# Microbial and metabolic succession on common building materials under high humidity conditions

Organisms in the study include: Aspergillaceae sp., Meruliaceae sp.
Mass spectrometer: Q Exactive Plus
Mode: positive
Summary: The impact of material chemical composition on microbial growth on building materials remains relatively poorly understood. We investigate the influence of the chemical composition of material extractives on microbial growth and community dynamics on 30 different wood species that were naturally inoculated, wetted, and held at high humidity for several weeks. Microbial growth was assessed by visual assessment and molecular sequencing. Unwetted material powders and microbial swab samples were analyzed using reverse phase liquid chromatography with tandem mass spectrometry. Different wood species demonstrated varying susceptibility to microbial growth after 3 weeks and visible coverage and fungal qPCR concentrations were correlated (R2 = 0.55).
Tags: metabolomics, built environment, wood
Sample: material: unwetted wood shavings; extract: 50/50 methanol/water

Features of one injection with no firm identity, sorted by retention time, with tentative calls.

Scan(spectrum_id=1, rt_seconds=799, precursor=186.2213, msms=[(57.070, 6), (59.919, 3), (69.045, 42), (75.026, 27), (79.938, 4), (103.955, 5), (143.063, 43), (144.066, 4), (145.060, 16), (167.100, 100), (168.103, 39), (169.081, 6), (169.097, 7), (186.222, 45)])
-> Ion formula probably C12H28N+. A better scan would help confirm this. Much of the strong signal is not assigned to this ion.

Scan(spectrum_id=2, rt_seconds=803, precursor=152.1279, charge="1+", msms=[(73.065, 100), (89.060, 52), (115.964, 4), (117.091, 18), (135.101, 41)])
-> Likely 2-(2-Ethoxyethoxy)ethanol, CCOCCOCCO (C6H14O3, [M+NH4]+). (p = 0.81).
Chance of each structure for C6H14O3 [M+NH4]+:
- 0.81 2-(2-Ethoxyethoxy)ethanol, CCOCCOCCO
- 0.19 other
Annotated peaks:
- 73.065 C4H9O+ (piece *CCOCC)
- 89.060 C4H9O2+ (C2H9NO lost)
- 117.091 C6H13O2+ (H2O + NH3 lost)
- 135.101 C6H15O3+ (NH3 lost)

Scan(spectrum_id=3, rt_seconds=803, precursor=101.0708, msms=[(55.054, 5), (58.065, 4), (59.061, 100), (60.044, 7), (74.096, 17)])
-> Likely formula C4H8N2O ([M+H]+, ion C4H9N2O+). (p = 0.82).
Chance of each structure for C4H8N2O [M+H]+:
- 0.20 N-(1-aminoethylidene)acetamide, CC(=O)N=C(C)N
- 0.05 N-(methyliminomethyl)acetamide, CN=CNC(C)=O
- 0.75 other
Annotated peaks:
- 58.065 C3H8N+ (HNCO lost)
- 59.061 C2H7N2+ (C2H2O lost)
- 60.044 C2H6NO+ (C2H3N lost)

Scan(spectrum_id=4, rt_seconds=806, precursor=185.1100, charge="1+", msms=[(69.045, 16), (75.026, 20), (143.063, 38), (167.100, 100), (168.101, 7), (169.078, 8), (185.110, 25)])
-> Mass differences fit H2O to 167.100, C3H6 to 143.063. By mass alone: 69.045 C3H5N2+. No formula scored well. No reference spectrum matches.

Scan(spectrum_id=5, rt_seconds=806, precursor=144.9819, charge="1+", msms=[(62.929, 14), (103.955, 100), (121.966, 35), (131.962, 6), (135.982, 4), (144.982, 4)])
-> Likely inorganic or metal-containing ion. (p = 0.80)

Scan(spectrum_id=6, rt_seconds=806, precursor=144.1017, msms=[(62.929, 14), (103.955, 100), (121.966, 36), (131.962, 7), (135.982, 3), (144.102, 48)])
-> Ion formula probably C7H14NO2+. Much of the strong signal is not assigned to this ion.

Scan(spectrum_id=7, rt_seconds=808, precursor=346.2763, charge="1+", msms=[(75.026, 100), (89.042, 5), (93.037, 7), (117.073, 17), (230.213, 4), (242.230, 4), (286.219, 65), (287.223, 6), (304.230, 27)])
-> Mass differences fit C3H6 to 304.230. Tentative formulas, best first: C19H40NO2S+, score 0.39. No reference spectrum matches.

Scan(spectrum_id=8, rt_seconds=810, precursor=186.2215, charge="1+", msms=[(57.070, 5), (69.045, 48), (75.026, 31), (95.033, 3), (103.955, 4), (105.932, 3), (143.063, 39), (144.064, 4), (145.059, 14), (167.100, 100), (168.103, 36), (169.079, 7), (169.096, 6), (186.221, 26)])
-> Ion formula probably C12H28N+. A better scan would help confirm this. Much of the strong signal is not assigned to this ion.

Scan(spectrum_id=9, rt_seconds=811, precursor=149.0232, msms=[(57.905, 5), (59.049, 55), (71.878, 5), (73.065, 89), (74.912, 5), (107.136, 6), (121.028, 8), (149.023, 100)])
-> Composition C8H5O3+; not identified further. A better scan would help confirm this. Much of the strong signal is not assigned to this ion.

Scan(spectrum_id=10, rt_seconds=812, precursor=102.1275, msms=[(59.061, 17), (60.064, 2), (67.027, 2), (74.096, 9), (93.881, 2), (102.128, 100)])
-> Likely formula C6H15N ([M+H]+, ion C6H16N+).

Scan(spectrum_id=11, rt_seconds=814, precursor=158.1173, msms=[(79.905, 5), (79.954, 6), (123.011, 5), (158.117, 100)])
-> Ion formula probably C8H16NO2+.

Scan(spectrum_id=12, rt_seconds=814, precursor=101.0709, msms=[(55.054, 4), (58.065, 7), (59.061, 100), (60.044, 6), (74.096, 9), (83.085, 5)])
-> Likely formula C4H8N2O ([M+H]+, ion C4H9N2O+). (p = 0.81).
Chance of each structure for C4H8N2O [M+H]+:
- 0.20 N-(1-aminoethylidene)acetamide, CC(=O)N=C(C)N
- 0.05 N-(methyliminomethyl)acetamide, CN=CNC(C)=O
- 0.75 other
Annotated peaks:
- 58.065 C3H8N+ (HNCO lost)
- 59.061 C2H7N2+ (C2H2O lost)
- 60.044 C2H6NO+ (C2H3N lost)

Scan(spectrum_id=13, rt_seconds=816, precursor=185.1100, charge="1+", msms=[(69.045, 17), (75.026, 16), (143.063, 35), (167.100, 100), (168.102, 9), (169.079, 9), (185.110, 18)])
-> Mass differences fit H2O to 167.100, C3H6 to 143.063. By mass alone: 69.045 C3H5N2+. No formula scored well. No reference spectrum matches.

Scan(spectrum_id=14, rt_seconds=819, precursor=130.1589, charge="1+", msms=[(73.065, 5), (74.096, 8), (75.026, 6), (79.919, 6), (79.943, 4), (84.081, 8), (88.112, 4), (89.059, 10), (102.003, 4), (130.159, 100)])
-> Composition C8H20N+; not identified further.

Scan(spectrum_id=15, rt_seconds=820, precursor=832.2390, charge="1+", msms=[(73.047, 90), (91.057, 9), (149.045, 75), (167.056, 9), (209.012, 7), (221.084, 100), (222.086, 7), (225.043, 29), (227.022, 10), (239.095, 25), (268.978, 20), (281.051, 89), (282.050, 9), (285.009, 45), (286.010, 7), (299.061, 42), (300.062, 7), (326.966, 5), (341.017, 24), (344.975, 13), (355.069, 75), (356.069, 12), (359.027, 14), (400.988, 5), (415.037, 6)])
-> By mass alone: 167.056 C6H7N4O2+, 149.045 C5H9O5+. No formula scored well. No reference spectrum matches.

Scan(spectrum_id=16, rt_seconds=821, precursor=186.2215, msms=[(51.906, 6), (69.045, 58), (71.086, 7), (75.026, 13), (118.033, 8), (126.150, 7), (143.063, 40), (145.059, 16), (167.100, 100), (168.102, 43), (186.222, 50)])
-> Ion formula probably C12H28N+. A better scan would help confirm this. Much of the strong signal is not assigned to this ion.

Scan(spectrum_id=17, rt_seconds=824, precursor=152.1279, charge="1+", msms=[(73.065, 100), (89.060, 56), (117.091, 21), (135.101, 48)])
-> Likely 2-(2-Ethoxyethoxy)ethanol, CCOCCOCCO (C6H14O3, [M+NH4]+). (p = 0.80).
Chance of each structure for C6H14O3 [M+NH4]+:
- 0.80 2-(2-Ethoxyethoxy)ethanol, CCOCCOCCO
- 0.20 other
Annotated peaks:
- 73.065 C4H9O+ (piece *CCOCC)
- 89.060 C4H9O2+ (C2H9NO lost)
- 117.091 C6H13O2+ (H2O + NH3 lost)
- 135.101 C6H15O3+ (NH3 lost)

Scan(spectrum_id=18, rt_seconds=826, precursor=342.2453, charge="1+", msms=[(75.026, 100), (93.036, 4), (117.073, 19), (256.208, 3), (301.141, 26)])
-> Tentative formulas, best first: C19H36NO2S+, score 0.67. The first would be C19H35NO2S as [M+H]+. Under C19H36NO2S+: fragment formulas: 117.073 C6H13S+, 93.036 C3H9OS+, 75.026 C3H7S+. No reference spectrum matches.

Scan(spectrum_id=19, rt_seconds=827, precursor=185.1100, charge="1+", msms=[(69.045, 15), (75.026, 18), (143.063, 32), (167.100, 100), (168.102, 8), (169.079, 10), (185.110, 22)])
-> Mass differences fit H2O to 167.100, C3H6 to 143.063. By mass alone: 69.045 C3H5N2+. No formula scored well. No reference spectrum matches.
